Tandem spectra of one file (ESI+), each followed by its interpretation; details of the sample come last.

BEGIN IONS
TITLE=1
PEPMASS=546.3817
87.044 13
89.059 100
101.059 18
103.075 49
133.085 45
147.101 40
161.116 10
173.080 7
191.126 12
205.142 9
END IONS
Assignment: Best ion formula, uncertain: C25H56NO11+. Retention time: 5.8 min.
Structure candidates for C25H52O11 [M+NH4]+, most likely first: CCCCOCCOCCOCCOCCOCCOCCOCCOCCOCCOCCOC 0.24 | not listed 0.76
Annotated peaks: 87.044 = C4H7O2+ | 89.059 = C4H9O2+ | 101.059 = C5H9O2+ | 103.075 = C5H11O2+ | 133.085 = C6H13O3+ | 147.101 = C7H15O3+ | 161.116 = C8H17O3+ | 173.080 = C8H13O4+ | 191.126 = C9H19O4+ | 205.142 = C10H21O4+

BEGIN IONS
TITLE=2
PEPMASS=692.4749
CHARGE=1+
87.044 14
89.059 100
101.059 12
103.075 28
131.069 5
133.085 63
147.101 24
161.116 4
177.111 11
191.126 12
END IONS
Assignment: Likely formula C32H66O14 ([M+NH4]+, ion C32H70NO14+). Class: Organooxygen compounds. Retention time: 6.6 min.
Annotated peaks: 87.044 = C4H7O2+ | 89.059 = C4H9O2+ | 101.059 = C5H9O2+ | 103.075 = C5H11O2+ | 131.069 = C6H11O3+ | 133.085 = C6H13O3+ | 147.101 = C7H15O3+ | 161.116 = C8H17O3+ | 177.111 = C8H17O4+ | 191.126 = C9H19O4+

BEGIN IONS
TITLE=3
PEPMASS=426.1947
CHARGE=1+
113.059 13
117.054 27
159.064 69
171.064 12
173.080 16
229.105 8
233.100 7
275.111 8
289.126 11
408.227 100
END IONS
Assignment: Likely formula C17H28O11 ([M+NH4]+, ion C17H32NO11+). Retention time: 5.8 min.
Annotated peaks: 113.059 = C6H9O2+ | 117.054 = C5H9O3+ | 159.064 = C7H11O4+ | 171.064 = C8H11O4+ | 173.080 = C8H13O4+ | 229.105 = C11H17O5+ | 233.100 = C10H17O6+ | 275.111 = C12H19O7+ | 289.126 = C13H21O7+

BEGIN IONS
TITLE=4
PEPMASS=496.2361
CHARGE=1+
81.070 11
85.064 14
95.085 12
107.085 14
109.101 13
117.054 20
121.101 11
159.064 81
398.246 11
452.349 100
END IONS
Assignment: Likely formula C21H34O12 ([M+NH4]+, ion C21H38NO12+). Retention time: 7.3 min.
Annotated peaks: 81.070 = C6H9+ | 85.064 = C5H9O+ | 95.085 = C7H11+ | 107.085 = C8H11+ | 109.101 = C8H13+ | 117.054 = C5H9O3+ | 121.101 = C9H13+ | 159.064 = C7H11O4+

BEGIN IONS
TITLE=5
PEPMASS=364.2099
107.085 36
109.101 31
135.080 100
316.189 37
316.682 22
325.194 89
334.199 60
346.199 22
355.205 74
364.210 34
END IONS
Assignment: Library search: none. No formula scored well. Mass differences fit H2O to 346.199, CH2O to 334.199. By mass alone: 135.080 C9H11O+, 109.101 C8H13+, 107.085 C8H11+. Retention time: 5.6 min.

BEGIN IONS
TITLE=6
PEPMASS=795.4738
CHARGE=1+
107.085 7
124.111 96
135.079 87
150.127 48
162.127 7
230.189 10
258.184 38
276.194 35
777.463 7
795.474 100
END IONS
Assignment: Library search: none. No formula scored well. By mass alone: 162.127 C11H16N+, 150.127 C10H16N+, 135.079 C9H11O+, 124.111 C8H14N+, 107.085 C8H11+. Retention time: 6.9 min.

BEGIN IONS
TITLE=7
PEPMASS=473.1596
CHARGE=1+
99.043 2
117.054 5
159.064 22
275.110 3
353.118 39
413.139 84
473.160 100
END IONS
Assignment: Tentatively CC(=O)OCC(COC(C)=O)OCC(COC(COC(C)=O)COC(C)=O)OC(C)=O or a related isomer (C19H30O12, [M+Na]+). Class: Carboxylic acids and derivatives. Retention time: 7.2 min.
Structure candidates for C19H30O12 [M+Na]+, most likely first: CC(=O)OCC(COC(C)=O)OCC(COC(COC(C)=O)COC(C)=O)OC(C)=O 0.23 | CC(=O)OCC(COCC(COC(C)=O)OC(COC(C)=O)COC(C)=O)OC(C)=O 0.12 | CC(=O)OCC(COCC(COCC(COC(C)=O)OC(C)=O)OC(C)=O)OC(C)=O (in silico) 0.03 | CC(=O)OCC(COCC(COC(C)=O)OC(C)=O)OCC(COC(C)=O)OC(C)=O (in silico) 0.03 | not listed 0.59
Annotated peaks: 117.054 = C5H9O3+ | 159.064 = C7H11O4+ | 353.118 = C15H22NaO8+ | 413.139 = C17H26NaO10+ (loss of C2H4O2) | 473.160 = C19H30NaO12+ (precursor)

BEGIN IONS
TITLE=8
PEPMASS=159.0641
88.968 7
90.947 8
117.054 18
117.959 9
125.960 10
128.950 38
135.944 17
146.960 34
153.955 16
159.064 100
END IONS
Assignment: Reads as inorganic or metal-containing ion. Retention time: 6.4 min.

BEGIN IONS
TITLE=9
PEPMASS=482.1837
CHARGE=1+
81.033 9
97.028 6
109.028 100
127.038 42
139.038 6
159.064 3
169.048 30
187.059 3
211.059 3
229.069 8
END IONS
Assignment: Tentatively CC(=O)OCC(CO)OC1OC(COC(C)=O)C(OC(C)=O)C(OC(C)=O)C1OC(C)=O or a related isomer (C19H28O13, [M+NH4]+). Retention time: 6.2 min.
Annotated peaks: 81.033 = C5H5O+ | 97.028 = C5H5O2+ | 109.028 = C6H5O2+ | 127.038 = C6H7O3+ | 139.038 = C7H7O3+ | 169.048 = C8H9O4+ | 229.069 = C10H13O6+

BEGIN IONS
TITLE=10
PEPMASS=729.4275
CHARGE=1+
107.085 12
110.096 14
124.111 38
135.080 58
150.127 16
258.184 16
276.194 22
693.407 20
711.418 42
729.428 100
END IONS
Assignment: Likely formula C40H60N2O10 ([M+H]+, ion C40H61N2O10+). Retention time: 5.5 min.
Annotated peaks: 107.085 = C8H11+ | 110.096 = C7H12N+ | 124.111 = C8H14N+ | 135.080 = C9H11O+ | 150.127 = C10H16N+ | 258.184 = C17H24NO+ | 276.194 = C17H26NO2+ | 693.407 = C40H57N2O8+ (loss of 2 H2O) | 711.418 = C40H59N2O9+ (loss of H2O) | 729.428 = C40H61N2O10+ (precursor)

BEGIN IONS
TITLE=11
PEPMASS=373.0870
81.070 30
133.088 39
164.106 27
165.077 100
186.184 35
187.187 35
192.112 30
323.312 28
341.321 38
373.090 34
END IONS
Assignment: Best ion formula, uncertain: C17H18NaO8+. Retention time: 6.1 min.

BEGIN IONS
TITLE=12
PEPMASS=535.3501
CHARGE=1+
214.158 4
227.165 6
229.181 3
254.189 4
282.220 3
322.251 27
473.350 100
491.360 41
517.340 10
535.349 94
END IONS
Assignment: Best ion formula, uncertain: C33H47N2O4+. Retention time: 6.8 min.
Annotated peaks: 322.251 = C23H32N+ | 473.350 = C32H45N2O+ (loss of CH2O3) | 491.360 = C32H47N2O2+ (loss of CO2) | 517.340 = C33H45N2O3+ (loss of H2O) | 535.349 = C33H47N2O4+ (precursor)

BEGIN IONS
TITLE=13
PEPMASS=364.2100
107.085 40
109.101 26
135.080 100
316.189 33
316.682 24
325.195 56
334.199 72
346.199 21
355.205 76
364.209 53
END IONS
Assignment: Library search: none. No formula scored well. Mass differences fit H2O to 346.199, CH2O to 334.199. By mass alone: 135.080 C9H11O+, 109.101 C8H13+, 107.085 C8H11+. Retention time: 5.7 min.

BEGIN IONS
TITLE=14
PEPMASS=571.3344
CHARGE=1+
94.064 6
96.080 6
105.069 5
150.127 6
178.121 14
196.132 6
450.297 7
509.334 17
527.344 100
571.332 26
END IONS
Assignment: Likely formula C32H46N2O7 ([M+H]+, ion C32H47N2O7+). Retention time: 5.8 min.
Annotated peaks: 94.064 = C6H8N+ | 96.080 = C6H10N+ | 105.069 = C8H9+ | 150.127 = C10H16N+ | 178.121 = C11H16NO+ | 196.132 = C11H18NO2+ | 450.297 = C29H40NO3+ | 509.334 = C31H45N2O4+ (loss of CH2O3) | 527.344 = C31H47N2O5+ (loss of CO2) | 571.332 = C32H47N2O7+ (precursor)

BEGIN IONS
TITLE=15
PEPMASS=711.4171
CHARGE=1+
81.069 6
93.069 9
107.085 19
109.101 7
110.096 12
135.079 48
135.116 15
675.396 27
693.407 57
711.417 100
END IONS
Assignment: Best ion formula, uncertain: C40H59N2O9+. Retention time: 5.8 min.
Annotated peaks: 81.069 = C6H9+ | 93.069 = C7H9+ | 107.085 = C8H11+ | 109.101 = C8H13+ | 110.096 = C7H12N+ | 135.079 = C9H11O+ | 135.116 = C10H15+ | 675.396 = C40H55N2O7+ (loss of 2 H2O) | 693.407 = C40H57N2O8+ (loss of H2O) | 711.417 = C40H59N2O9+ (precursor)

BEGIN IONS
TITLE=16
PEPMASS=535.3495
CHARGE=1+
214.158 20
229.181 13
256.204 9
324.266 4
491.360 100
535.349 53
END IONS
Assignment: Best ion formula, uncertain: C33H47N2O4+. Retention time: 6.7 min.
Annotated peaks: 214.158 = C15H20N+ | 229.181 = C16H23N+• | 256.204 = C18H26N+ | 324.266 = C23H34N+ | 491.360 = C32H47N2O2+ (loss of CO2) | 535.349 = C33H47N2O4+ (precursor)

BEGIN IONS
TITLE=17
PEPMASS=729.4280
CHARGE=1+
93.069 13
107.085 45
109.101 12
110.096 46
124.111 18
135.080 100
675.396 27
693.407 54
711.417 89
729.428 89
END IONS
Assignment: Likely formula C40H60N2O10 ([M+H]+, ion C40H61N2O10+). Retention time: 5.7 min.
Annotated peaks: 93.069 = C7H9+ | 107.085 = C8H11+ | 109.101 = C8H13+ | 110.096 = C7H12N+ | 124.111 = C8H14N+ | 135.080 = C9H11O+ | 675.396 = C40H55N2O7+ (loss of 3 H2O) | 693.407 = C40H57N2O8+ (loss of 2 H2O) | 711.417 = C40H59N2O9+ (loss of H2O) | 729.428 = C40H61N2O10+ (precursor)

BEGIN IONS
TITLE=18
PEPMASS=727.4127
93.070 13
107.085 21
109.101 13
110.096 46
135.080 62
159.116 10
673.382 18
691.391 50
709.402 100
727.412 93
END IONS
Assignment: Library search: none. Candidate ion formulas, none certain: C40H59N2O10+ 0.31. Mass differences fit H2O to 709.402, 2 H2O to 691.391, 3 H2O to 673.382. By mass alone: 159.116 C12H15+, 135.080 C9H11O+, 110.096 C7H12N+, 109.101 C8H13+, 107.085 C8H11+, 93.070 C7H9+. Retention time: 5.7 min.

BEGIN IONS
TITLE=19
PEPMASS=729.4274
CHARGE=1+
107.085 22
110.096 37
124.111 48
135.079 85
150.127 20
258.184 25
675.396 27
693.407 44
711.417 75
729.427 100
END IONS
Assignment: Likely formula C40H60N2O10 ([M+H]+, ion C40H61N2O10+). Retention time: 5.6 min.
Annotated peaks: 107.085 = C8H11+ | 110.096 = C7H12N+ | 124.111 = C8H14N+ | 135.079 = C9H11O+ | 150.127 = C10H16N+ | 258.184 = C17H24NO+ | 675.396 = C40H55N2O7+ (loss of 3 H2O) | 693.407 = C40H57N2O8+ (loss of 2 H2O) | 711.417 = C40H59N2O9+ (loss of H2O) | 729.427 = C40H61N2O10+ (precursor)

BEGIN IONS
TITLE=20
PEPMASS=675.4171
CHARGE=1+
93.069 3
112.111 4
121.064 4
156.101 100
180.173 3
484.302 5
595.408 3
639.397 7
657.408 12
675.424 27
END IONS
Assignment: Likely formula C37H58N2O9 ([M+H]+, ion C37H59N2O9+). Another ion of the same compound would help confirm this. Retention time: 6.8 min.
Annotated peaks: 112.111 = C7H14N+ | 156.101 = C8H14NO2+ | 484.302 = C29H42NO5+ | 639.397 = C37H55N2O7+ (loss of 2 H2O) | 657.408 = C37H57N2O8+ (loss of H2O) | 675.424 = C37H59N2O9+ (precursor)

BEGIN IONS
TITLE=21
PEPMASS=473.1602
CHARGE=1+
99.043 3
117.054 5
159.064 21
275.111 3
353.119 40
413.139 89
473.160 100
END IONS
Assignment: Tentatively CC(=O)OCC(COC(C)=O)OCC(COC(COC(C)=O)COC(C)=O)OC(C)=O or a related isomer (C19H30O12, [M+Na]+). Class: Carboxylic acids and derivatives. Retention time: 7.3 min.
Structure candidates for C19H30O12 [M+Na]+, most likely first: CC(=O)OCC(COC(C)=O)OCC(COC(COC(C)=O)COC(C)=O)OC(C)=O 0.23 | CC(=O)OCC(COCC(COC(C)=O)OC(COC(C)=O)COC(C)=O)OC(C)=O 0.12 | CC(=O)OCC(COCC(COCC(COC(C)=O)OC(C)=O)OC(C)=O)OC(C)=O (in silico) 0.03 | CC(=O)OCC(COCC(COC(C)=O)OC(C)=O)OCC(COC(C)=O)OC(C)=O (in silico) 0.03 | not listed 0.59
Annotated peaks: 117.054 = C5H9O3+ | 159.064 = C7H11O4+ | 353.119 = C15H22NaO8+ | 413.139 = C17H26NaO10+ (loss of C2H4O2) | 473.160 = C19H30NaO12+ (precursor)

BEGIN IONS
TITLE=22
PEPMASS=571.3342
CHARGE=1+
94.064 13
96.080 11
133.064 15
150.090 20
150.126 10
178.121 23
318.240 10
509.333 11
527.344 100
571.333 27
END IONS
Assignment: Likely formula C32H46N2O7 ([M+H]+, ion C32H47N2O7+). Retention time: 5.9 min.
Annotated peaks: 94.064 = C6H8N+ | 96.080 = C6H10N+ | 133.064 = C9H9O+ | 150.090 = C9H12NO+ | 150.126 = C10H16N+ | 178.121 = C11H16NO+ | 318.240 = C20H32NO2+ | 509.333 = C31H45N2O4+ (loss of CH2O3) | 527.344 = C31H47N2O5+ (loss of CO2) | 571.333 = C32H47N2O7+ (precursor)

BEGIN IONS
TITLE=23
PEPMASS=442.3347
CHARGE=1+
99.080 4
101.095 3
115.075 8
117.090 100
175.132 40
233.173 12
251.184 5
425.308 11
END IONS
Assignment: [M+NH4]+ of C21H44O8, probably PPG (7), CC(O)COC(C)COC(C)COC(C)COC(C)COC(C)COC(C)CO. Class: Organooxygen compounds. Retention time: 6.7 min.
Structure candidates for C21H44O8 [M+NH4]+, most likely first: PPG (7), CC(O)COC(C)COC(C)COC(C)COC(C)COC(C)COC(C)CO 0.76 | CC(O)COCC(C)OCC(C)OCC(C)OCC(C)OCC(C)OCC(C)O 0.04 | not listed 0.20
Annotated peaks: 115.075 = C6H11O2+ | 117.090 = C6H13O2+ | 175.132 = C9H19O3+ | 233.173 = C12H25O4+ | 251.184 = C12H27O5+ | 425.308 = C21H45O8+ (loss of NH3)

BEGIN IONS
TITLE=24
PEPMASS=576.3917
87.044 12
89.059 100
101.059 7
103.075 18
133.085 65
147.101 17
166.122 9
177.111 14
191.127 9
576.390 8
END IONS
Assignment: Likely formula C26H54O12 ([M+NH4]+, ion C26H58NO12+). Class: Organooxygen compounds. A better scan would help confirm this. Retention time: 5.6 min.
Structure candidates for C26H54O12 [M+NH4]+, most likely first: COCCOCCOCCOCCOCCOCCOCCOCCOCCOCCOCCOC(C)C 0.14 | CCCCOCCOCCOCCOCCOCCOCCOCCOCCOCCOCCOCCO 0.07 | not listed 0.79
Annotated peaks: 87.044 = C4H7O2+ | 89.059 = C4H9O2+ | 101.059 = C5H9O2+ | 103.075 = C5H11O2+ | 133.085 = C6H13O3+ | 147.101 = C7H15O3+ | 166.122 = C10H16NO+ | 177.111 = C8H17O4+ | 191.127 = C9H19O4+ | 576.390 = C26H58NO12+ (precursor)

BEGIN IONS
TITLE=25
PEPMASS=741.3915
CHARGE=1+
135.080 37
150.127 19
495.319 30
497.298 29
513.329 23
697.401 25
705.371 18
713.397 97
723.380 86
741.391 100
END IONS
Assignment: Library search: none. Candidate ion formulas, none certain: C40H57N2O11+ 0.71. Top candidate: [M+H]+ of C40H56N2O11. Assuming C40H57N2O11+: fragment formulas: 723.380 C40H55N2O10+, 713.397 C39H57N2O10+, 705.371 C40H53N2O9+, 697.401 C39H57N2O9+, 513.329 C30H45N2O5+, 497.298 C29H41N2O5+, 495.319 C30H43N2O4+, 150.127 C10H16N+, 135.080 C9H11O+. Mass differences fit H2O to 723.380, CO to 713.397, 2 H2O to 705.371, CO2 to 697.401. Retention time: 7.3 min.

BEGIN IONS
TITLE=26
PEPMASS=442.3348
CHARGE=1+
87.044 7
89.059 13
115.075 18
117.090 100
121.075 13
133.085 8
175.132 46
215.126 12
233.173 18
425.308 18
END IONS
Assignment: [M+NH4]+ of C21H44O8, probably PPG (7), CC(O)COC(C)COC(C)COC(C)COC(C)COC(C)COC(C)CO. Class: Organooxygen compounds. Retention time: 6.9 min.
Structure candidates for C21H44O8 [M+NH4]+, most likely first: PPG (7), CC(O)COC(C)COC(C)COC(C)COC(C)COC(C)COC(C)CO 0.73 | CC(O)COCC(C)OCC(C)OCC(C)OCC(C)OCC(C)OCC(C)O 0.04 | not listed 0.23
Annotated peaks: 87.044 = C4H7O2+ | 89.059 = C4H9O2+ | 115.075 = C6H11O2+ | 117.090 = C6H13O2+ | 133.085 = C6H13O3+ | 175.132 = C9H19O3+ | 215.126 = C11H19O4+ | 233.173 = C12H25O4+ | 425.308 = C21H45O8+ (loss of NH3)

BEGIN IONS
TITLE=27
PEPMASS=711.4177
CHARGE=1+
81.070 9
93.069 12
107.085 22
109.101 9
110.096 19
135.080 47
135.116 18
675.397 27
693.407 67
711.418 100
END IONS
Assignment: Best ion formula, uncertain: C40H59N2O9+. Retention time: 5.7 min.
Annotated peaks: 81.070 = C6H9+ | 93.069 = C7H9+ | 107.085 = C8H11+ | 109.101 = C8H13+ | 110.096 = C7H12N+ | 135.080 = C9H11O+ | 135.116 = C10H15+ | 675.397 = C40H55N2O7+ (loss of 2 H2O) | 693.407 = C40H57N2O8+ (loss of H2O) | 711.418 = C40H59N2O9+ (precursor)

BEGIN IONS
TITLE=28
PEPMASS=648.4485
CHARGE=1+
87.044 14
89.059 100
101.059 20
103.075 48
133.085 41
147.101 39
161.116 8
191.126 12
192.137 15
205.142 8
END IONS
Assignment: Likely formula C30H62O13 ([M+NH4]+, ion C30H66NO13+). Class: Organooxygen compounds. Retention time: 6.5 min.
Annotated peaks: 87.044 = C4H7O2+ | 89.059 = C4H9O2+ | 101.059 = C5H9O2+ | 103.075 = C5H11O2+ | 133.085 = C6H13O3+ | 147.101 = C7H15O3+ | 161.116 = C8H17O3+ | 191.126 = C9H19O4+ | 192.137 = C12H18NO+ | 205.142 = C10H21O4+

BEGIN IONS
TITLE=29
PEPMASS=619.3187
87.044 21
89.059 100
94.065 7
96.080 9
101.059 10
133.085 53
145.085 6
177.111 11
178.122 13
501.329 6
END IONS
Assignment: Best ion formula, uncertain: C32H47N2O10+. Retention time: 5.5 min.
Annotated peaks: 87.044 = C4H7O2+ | 89.059 = C4H9O2+ | 94.065 = C6H8N+ | 96.080 = C6H10N+ | 101.059 = C5H9O2+ | 133.085 = C6H13O3+ | 145.085 = C7H13O3+ | 177.111 = C8H17O4+ | 178.122 = C11H16NO+ | 501.329 = C29H45N2O5+

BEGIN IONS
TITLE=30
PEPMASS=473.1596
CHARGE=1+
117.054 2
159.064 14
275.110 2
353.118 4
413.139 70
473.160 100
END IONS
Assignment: Tentatively CC(=O)OCC(COC(C)=O)OCC(COC(COC(C)=O)COC(C)=O)OC(C)=O or a related isomer (C19H30O12, [M+Na]+). Class: Carboxylic acids and derivatives. Retention time: 7.1 min.
Structure candidates for C19H30O12 [M+Na]+, most likely first: CC(=O)OCC(COC(C)=O)OCC(COC(COC(C)=O)COC(C)=O)OC(C)=O 0.23 | CC(=O)OCC(COCC(COC(C)=O)OC(COC(C)=O)COC(C)=O)OC(C)=O 0.12 | CC(=O)OCC(COCC(COCC(COC(C)=O)OC(C)=O)OC(C)=O)OC(C)=O (in silico) 0.03 | CC(=O)OCC(COCC(COC(C)=O)OC(C)=O)OCC(COC(C)=O)OC(C)=O (in silico) 0.03 | not listed 0.59
Annotated peaks: 159.064 = C7H11O4+ | 353.118 = C15H22NaO8+ | 413.139 = C17H26NaO10+ (loss of C2H4O2) | 473.160 = C19H30NaO12+ (precursor)

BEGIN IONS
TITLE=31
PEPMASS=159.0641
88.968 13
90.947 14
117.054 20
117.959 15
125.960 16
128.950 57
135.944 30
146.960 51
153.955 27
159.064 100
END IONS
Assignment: Reads as inorganic or metal-containing ion. Retention time: 6.5 min.

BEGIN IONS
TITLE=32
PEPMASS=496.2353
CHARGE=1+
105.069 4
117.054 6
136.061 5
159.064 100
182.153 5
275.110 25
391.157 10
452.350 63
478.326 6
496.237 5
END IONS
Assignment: Likely formula C21H34O12 ([M+NH4]+, ion C21H38NO12+). Retention time: 7.2 min.
Annotated peaks: 105.069 = C8H9+ | 117.054 = C5H9O3+ | 159.064 = C7H11O4+ | 182.153 = C11H20NO+ | 275.110 = C12H19O7+ | 391.157 = C17H27O10+ | 496.237 = C21H38NO12+ (precursor)

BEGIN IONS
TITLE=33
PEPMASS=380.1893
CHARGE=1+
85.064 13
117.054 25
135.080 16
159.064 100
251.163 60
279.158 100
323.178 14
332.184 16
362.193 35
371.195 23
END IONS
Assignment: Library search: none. Candidate ion formulas, none certain: C16H30NO9+ 0.24. By mass alone: 159.064 C7H11O4+, 135.080 C9H11O+, 117.054 C5H9O3+, 85.064 C5H9O+. Retention time: 6.2 min.

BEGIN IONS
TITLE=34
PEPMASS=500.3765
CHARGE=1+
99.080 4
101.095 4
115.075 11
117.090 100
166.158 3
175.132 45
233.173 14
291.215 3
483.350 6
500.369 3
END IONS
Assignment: [M+NH4]+ of C24H50O9, probably PPG (8), CC(O)COC(C)COC(C)COC(C)COC(C)COC(C)COC(C)COC(C)CO. Class: Organooxygen compounds. Retention time: 7.3 min.
Structure candidates for C24H50O9 [M+NH4]+, most likely first: PPG (8), CC(O)COC(C)COC(C)COC(C)COC(C)COC(C)COC(C)COC(C)CO 0.77 | OCCCOCCCOCCCOCCCOCCCOCCCOCCCOCCCO 0.05 | CC(O)COC(C)COC(C)COC(C)COCC(C)OCC(C)OCC(C)OCC(C)O 0.04 | not listed 0.14
Annotated peaks: 99.080 = C6H11O+ | 101.095 = C6H13O+ | 115.075 = C6H11O2+ | 117.090 = C6H13O2+ | 175.132 = C9H19O3+ | 233.173 = C12H25O4+ | 483.350 = C24H51O9+ (loss of NH3)

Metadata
Source given for the study: environmental samples
MS platform: Q Exactive
Preparation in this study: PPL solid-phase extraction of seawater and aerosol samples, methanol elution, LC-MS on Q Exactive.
Study design: Non-targeted metabolomics of solid-phase extracted dissolved organic matter from seawater and sea spray aerosol produced in a marine aerosol reactor tank during induced phytoplankton blooms. Samples come from several bloom stages and blanks.
Time: bloom 2A
Extract: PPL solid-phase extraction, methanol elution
Title: IIN - MART2018 Sea Spray Aerosol
Tags: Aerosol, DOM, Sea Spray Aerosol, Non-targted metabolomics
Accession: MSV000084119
